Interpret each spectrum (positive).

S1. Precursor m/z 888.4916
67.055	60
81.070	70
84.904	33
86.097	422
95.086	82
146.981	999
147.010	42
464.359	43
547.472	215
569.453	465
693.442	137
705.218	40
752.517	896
Fragments with one fitting formula: 95.086 C7H11+, 86.097 C5H12N+, 81.070 C6H9+, 67.055 C5H7+. RT 8.5 min.

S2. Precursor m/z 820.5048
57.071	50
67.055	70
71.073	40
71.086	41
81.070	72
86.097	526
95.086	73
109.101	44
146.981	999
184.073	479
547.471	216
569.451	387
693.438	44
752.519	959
Fragments with one fitting formula: 95.086 C7H11+, 86.097 C5H12N+, 81.070 C6H9+, 67.055 C5H7+. RT 8.5 min.

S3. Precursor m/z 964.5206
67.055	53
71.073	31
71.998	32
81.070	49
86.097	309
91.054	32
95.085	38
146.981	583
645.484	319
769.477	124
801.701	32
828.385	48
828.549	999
Fragments with one fitting formula: 86.097 C5H12N+, 67.055 C5H7+. RT 8.5 min.

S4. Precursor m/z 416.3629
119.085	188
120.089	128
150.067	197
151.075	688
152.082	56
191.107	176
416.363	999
Fragments with one fitting formula: 152.082 C7H10N3O+, 119.085 C9H11+. RT 8.5 min.

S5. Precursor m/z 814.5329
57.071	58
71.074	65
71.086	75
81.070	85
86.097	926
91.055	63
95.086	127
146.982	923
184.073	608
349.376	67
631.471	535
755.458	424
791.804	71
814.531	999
Fragments with one fitting formula: 95.086 C7H11+, 91.055 C7H7+, 86.097 C5H12N+, 81.070 C6H9+, 71.086 C5H11+, 57.071 C4H9+. RT 8.6 min.

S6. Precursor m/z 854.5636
67.055	109	C5H7+
71.073	83
81.070	88	C6H9+
83.050	55	C5H7O+
84.994	49
86.097	717	C5H12N+
91.054	94	C7H7+
95.086	91	C7H11+
146.981	999	C2H5NaO4P+
184.073	277
300.074	54
671.505	391
795.486	267
854.565	925	C48H82NNaO8P+ (precursor)
Tentatively the lipid PC 40:7 (C48H82NO8P, [M+Na]+). RT 8.7 min.

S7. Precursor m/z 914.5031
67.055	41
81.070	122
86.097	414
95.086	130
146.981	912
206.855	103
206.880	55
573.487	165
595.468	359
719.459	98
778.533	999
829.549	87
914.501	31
Fragments with one fitting formula: 95.086 C7H11+, 86.097 C5H12N+, 81.070 C6H9+. RT 8.7 min.

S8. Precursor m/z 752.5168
57.070	69	C4H9+
67.055	115	C5H7+
71.074	67
71.086	51	C5H11+
81.070	144	C6H9+
86.097	566	C5H12N+
95.086	150	C7H11+
109.101	73	C8H13+
146.981	999	C2H5NaO4P+
184.073	270
547.471	142
569.452	231
693.445	178	C37H67NaO8P+ (C3H9N lost)
752.518	719	C40H76NNaO8P+ (precursor)
Likely formula C40H76NO8P ([M+Na]+, ion C40H76NNaO8P+). Class: Glycerophospholipids. RT 8.7 min.

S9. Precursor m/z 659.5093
57.071	57	C4H9+
67.055	75	C5H7+
81.070	62	C6H9+
93.070	50	C7H9+
95.086	52	C7H11+
174.049	47
246.878	53
262.253	508	C18H32N+
280.263	248	C18H34NO+
319.093	58
498.387	50
500.481	492	C34H62NO+
518.491	999
641.495	76
The ion is C36H72N2O6P+. Class: Organic phosphoric acids and derivatives. RT 8.7 min.

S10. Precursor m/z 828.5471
67.055	182	C5H7+
71.074	102
79.055	105	C6H7+
81.070	158	C6H9+
86.097	698	C5H12N+
91.055	131	C7H7+
93.070	98	C7H9+
95.086	135	C7H11+
105.070	70	C8H9+
146.981	964	C2H5NaO4P+
337.272	79	C19H38NaO3+
645.484	395
769.475	299	C43H71NaO8P+ (C3H9N lost)
828.548	999	C46H80NNaO8P+ (precursor)
Likely formula C46H80NO8P ([M+Na]+, ion C46H80NNaO8P+). RT 8.7 min.

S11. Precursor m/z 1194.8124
107.049	338	C7H7O+ hydroxybenzyl
149.059	108	C9H9O2+
163.111	591	C11H15O+
205.122	118	C13H17O2+
219.174	999	C15H23O+ from *Cc1cc(C(C)(C)C)c(O)c(C(C)(C)C)c1
563.226	369
619.288	237
675.351	290	C40H51O9+
729.288	89	C41H45O12+
731.413	343	C44H59O9+
785.349	155
841.412	177
897.475	125
1194.814	391	C73H112NO12+ (precursor)
[M+NH4]+ of C73H108O12, probably Antioxidant 1010, CC(C)(C)c1cc(CCC(=O)OCC(COC(=O)CCc2cc(C(C)(C)C)c(O)c(C(C)(C)C)c2)(COC(=O)CCc2cc(C(C)(C)C)c(O)c(C(C)(C)C)c2)COC(=O)CCc2cc(C(C)(C)C)c(O)c(C(C)(C)C)c2)cc(C(C)(C)C)c1O. RT 8.7 min.
Candidates for C73H108O12 [M+NH4]+, with the chance of each: 0.85 Antioxidant 1010, CC(C)(C)c1cc(CCC(=O)OCC(COC(=O)CCc2cc(C(C)(C)C)c(O)c(C(C)(C)C)c2)(COC(=O)CCc2cc(C(C)(C)C)c(O)c(C(C)(C)C)c2)COC(=O)CCc2cc(C(C)(C)C)c(O)c(C(C)(C)C)c2)cc(C(C)(C)C)c1O; 0.15 not listed

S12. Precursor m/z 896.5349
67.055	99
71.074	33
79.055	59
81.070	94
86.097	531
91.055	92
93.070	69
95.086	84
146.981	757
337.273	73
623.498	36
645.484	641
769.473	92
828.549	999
Fragments with one fitting formula: 95.086 C7H11+, 93.070 C7H9+, 91.055 C7H7+, 86.097 C5H12N+, 81.070 C6H9+, 79.055 C6H7+, 67.055 C5H7+. RT 8.7 min.

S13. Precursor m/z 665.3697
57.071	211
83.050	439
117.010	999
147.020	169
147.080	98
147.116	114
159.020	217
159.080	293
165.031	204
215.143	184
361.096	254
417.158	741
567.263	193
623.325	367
Mass differences fit C3H6 to 623.325. Fragments with one fitting formula: 147.116 C11H15+, 83.050 C5H7O+, 57.071 C4H9+. RT 8.7 min.

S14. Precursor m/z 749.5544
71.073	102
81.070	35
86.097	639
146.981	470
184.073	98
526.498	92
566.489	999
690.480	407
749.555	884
The ion is C41H79N2NaO6P+. RT 8.8 min.

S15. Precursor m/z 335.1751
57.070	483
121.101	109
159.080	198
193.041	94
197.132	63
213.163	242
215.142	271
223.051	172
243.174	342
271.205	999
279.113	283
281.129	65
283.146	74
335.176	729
Mass differences fit C4H8 to 279.113. Fragments with one fitting formula: 121.101 C9H13+, 57.070 C4H9+. RT 8.8 min.

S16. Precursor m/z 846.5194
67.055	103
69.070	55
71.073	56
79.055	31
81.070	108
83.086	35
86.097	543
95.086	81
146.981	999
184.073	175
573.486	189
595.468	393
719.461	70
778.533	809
Fragments with one fitting formula: 95.086 C7H11+, 86.097 C5H12N+, 81.070 C6H9+, 69.070 C5H9+, 67.055 C5H7+. RT 8.8 min.

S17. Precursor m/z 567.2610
57.071	289	C4H9+
131.085	188	C10H11+
147.080	127	C10H11O+
159.020	145	C6H8O3P+
159.080	999	C11H11O+
177.090	151	C11H13O2+
215.142	798	C15H19O+
223.052	96	C11H12O3P+
241.062	140	C11H14O4P+
297.125	113	C15H22O4P+
315.134	117
361.096	133	C15H23O6P2+
511.202	122	C25H37O7P2+ (C4H8 lost)
567.260	202	C29H45O7P2+ (precursor)
Best ion formula, uncertain: C29H45O7P2+. Another ion of the same compound would help confirm this. RT 8.8 min.

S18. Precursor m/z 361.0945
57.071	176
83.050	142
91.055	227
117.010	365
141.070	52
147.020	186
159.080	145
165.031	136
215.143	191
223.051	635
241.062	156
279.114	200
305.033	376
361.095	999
Reads as calcium adduct ion (CaC17H21O6+). RT 8.8 min.

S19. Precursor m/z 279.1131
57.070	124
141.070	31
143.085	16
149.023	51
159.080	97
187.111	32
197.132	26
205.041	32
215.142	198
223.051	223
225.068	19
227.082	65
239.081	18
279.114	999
Mass differences fit C4H8 to 223.051. Fragments with one fitting formula: 143.085 C11H11+, 141.070 C11H9+, 57.070 C4H9+. Candidate ion formulas, none certain: C15H20O3P+, score 0.17. RT 8.8 min.

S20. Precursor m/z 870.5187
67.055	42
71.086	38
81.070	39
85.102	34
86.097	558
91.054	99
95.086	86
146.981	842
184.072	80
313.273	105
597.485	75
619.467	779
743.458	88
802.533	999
Fragments with one fitting formula: 95.086 C7H11+, 91.054 C7H7+, 86.097 C5H12N+. RT 8.8 min.

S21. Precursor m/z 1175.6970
347.094	32
365.106	34
722.552	130	C40H77NNaO8+
884.604	999	C46H87NNaO13+
1131.710	42	C56H104N2NaO19+ (CO2 lost)
1175.699	658	C57H104N2NaO21+ (precursor)
[M+Na]+ of C57H104N2O21; a weak lead is CCCCCCCCCCC=CC(O)C(COC1OC(CO)C(OC2OC(CO)C(O)C(OC3(C(=O)O)CC(O)C(NC(C)=O)C(C(O)C(O)CO)O3)C2O)C(O)C1O)NC(=O)CCCCCCCCCCCCCCCCCC or something close to it. Class: Sphingolipids. RT 8.9 min.
Candidates for C57H104N2O21 [M+Na]+, with the chance of each: 0.30 GM3 d18:1/16:0, CCCCCCCCCCCCCC=CC(O)C(COC1OC(CO)C(OC2OC(CO)C(O)C(OC3(C(=O)O)CC(O)C(NC(C)=O)C(C(O)C(O)CO)O3)C2O)C(O)C1O)NC(=O)CCCCCCCCCCCCCCC; 0.06 CCCCCCCCCCCC=CC(O)C(COC1OC(CO)C(OC2OC(CO)C(O)C(OC3(C(=O)O)CC(O)C(NC(C)=O)C(C(O)C(O)CO)O3)C2O)C(O)C1O)NC(=O)CCCCCCCCCCCCCCCCC; 0.06 GM3 d20:1/14:0, CCCCCCCCCCCCCCCC=CC(O)C(COC1OC(CO)C(OC2OC(CO)C(O)C(OC3(C(=O)O)CC(O)C(NC(C)=O)C(C(O)C(O)CO)O3)C2O)C(O)C1O)NC(=O)CCCCCCCCCCCCC; 0.04 CCCCCCCCCCC=CC(O)C(COC1OC(CO)C(OC2OC(CO)C(O)C(OC3(C(=O)O)CC(O)C(NC(C)=O)C(C(O)C(O)CO)O3)C2O)C(O)C1O)NC(=O)CCCCCCCCCCCCCCCCCC; 0.03 CCCCCCCCCCCCC=CC(O)C(COC1OC(CO)C(OC2OC(CO)C(O)C(OC3(C(=O)O)CC(O)C(NC(C)=O)C(C(O)C(O)CO)O3)C2O)C(O)C1O)NC(=O)CCCCCCCCCCCCCCCC; 0.51 not listed

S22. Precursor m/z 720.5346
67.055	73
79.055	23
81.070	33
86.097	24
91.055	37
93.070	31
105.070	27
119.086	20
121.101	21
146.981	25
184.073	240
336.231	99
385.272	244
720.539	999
Fragments with one fitting formula: 121.101 C9H13+, 119.086 C9H11+, 105.070 C8H9+, 93.070 C7H9+, 91.055 C7H7+, 86.097 C5H12N+, 81.070 C6H9+, 79.055 C6H7+, 67.055 C5H7+. Candidate ion formulas, none certain: C40H75NNaO8+, score 0.08. RT 8.9 min.

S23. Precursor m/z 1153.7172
82.066	48	C5H8N+
252.268	92
264.268	999	C18H34N+
274.091	55	C11H16NO7+
282.278	89	C18H36NO+
292.102	42	C11H18NO8+
502.495	39
520.508	352
682.560	141	C40H76NO7+
844.613	67	C46H86NO12+
1135.703	65
[M+H]+ of C57H104N2O21; a weak lead is GM3 d18:1/16:0, CCCCCCCCCCCCCC=CC(O)C(COC1OC(CO)C(OC2OC(CO)C(O)C(OC3(C(=O)O)CC(O)C(NC(C)=O)C(C(O)C(O)CO)O3)C2O)C(O)C1O)NC(=O)CCCCCCCCCCCCCCC or something close to it. Class: Sphingolipids. RT 8.9 min.
Candidates for C57H104N2O21 [M+H]+, with the chance of each: 0.67 GM3 d18:1/16:0, CCCCCCCCCCCCCC=CC(O)C(COC1OC(CO)C(OC2OC(CO)C(O)C(OC3(C(=O)O)CC(O)C(NC(C)=O)C(C(O)C(O)CO)O3)C2O)C(O)C1O)NC(=O)CCCCCCCCCCCCCCC; 0.33 not listed

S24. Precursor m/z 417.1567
57.071	407	C4H9+
117.010	999
147.020	235	C5H8O3P+
147.116	228	C11H15+
159.080	155	C11H11O+
165.031	184
215.142	306	C15H19O+
223.052	228	C11H12O3P+
271.205	286
279.114	364
305.033	159	C11H15O6P2+
335.176	414	C19H28O3P+ (H3O3P lost)
361.095	495
417.158	826	C19H31O6P2+ (precursor)
[M+H]+ of C19H30O6P2; best candidate, uncertain: CC(C)(C)c1ccc(OP2OCC3(COP(O)OC3)CO2)c(C(C)(C)C)c1. RT 8.9 min.
Candidates for C19H30O6P2 [M+H]+, with the chance of each: 0.63 CC(C)(C)c1ccc(OP2OCC3(COP(O)OC3)CO2)c(C(C)(C)C)c1; 0.37 not listed

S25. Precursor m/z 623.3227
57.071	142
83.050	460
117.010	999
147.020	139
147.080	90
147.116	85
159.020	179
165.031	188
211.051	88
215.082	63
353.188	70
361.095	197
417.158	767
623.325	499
Fragments with one fitting formula: 83.050 C5H7O+, 57.071 C4H9+. RT 8.9 min.

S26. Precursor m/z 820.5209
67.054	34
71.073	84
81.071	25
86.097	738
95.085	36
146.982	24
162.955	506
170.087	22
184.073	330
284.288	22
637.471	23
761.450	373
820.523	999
Mass differences fit C3H9N to 761.450. Fragments with one fitting formula: 86.097 C5H12N+. RT 9.0 min.

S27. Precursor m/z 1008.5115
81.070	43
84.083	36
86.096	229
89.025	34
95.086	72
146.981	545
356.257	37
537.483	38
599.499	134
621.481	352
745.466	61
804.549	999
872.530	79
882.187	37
Fragments with one fitting formula: 95.086 C7H11+, 86.096 C5H12N+. RT 9.0 min.

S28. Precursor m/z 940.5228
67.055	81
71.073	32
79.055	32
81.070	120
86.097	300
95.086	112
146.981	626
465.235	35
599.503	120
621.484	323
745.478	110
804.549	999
Fragments with one fitting formula: 95.086 C7H11+, 86.097 C5H12N+, 81.070 C6H9+, 67.055 C5H7+. RT 9.1 min.

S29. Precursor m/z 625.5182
55.055	176	C4H7+
57.070	167	C4H9+
67.055	337	C5H7+
69.070	277	C5H9+
79.055	279	C6H7+
81.070	456	C6H9+
83.086	205	C6H11+
91.054	351	C7H7+
93.070	192	C7H9+
95.086	442	C7H11+
105.070	227	C8H9+
109.101	208	C8H13+
339.288	443
625.516	999	C41H69O4+ (precursor)
Likely formula C41H70O5 ([M+H-H2O]+, ion C41H69O4+). Class: Glycerolipids. RT 9.1 min.

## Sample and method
Sample origin: Homo sapiens
Instrument: Q-Exactive HF
Treatment: before mindfulness training (control)
Time: before training
Project: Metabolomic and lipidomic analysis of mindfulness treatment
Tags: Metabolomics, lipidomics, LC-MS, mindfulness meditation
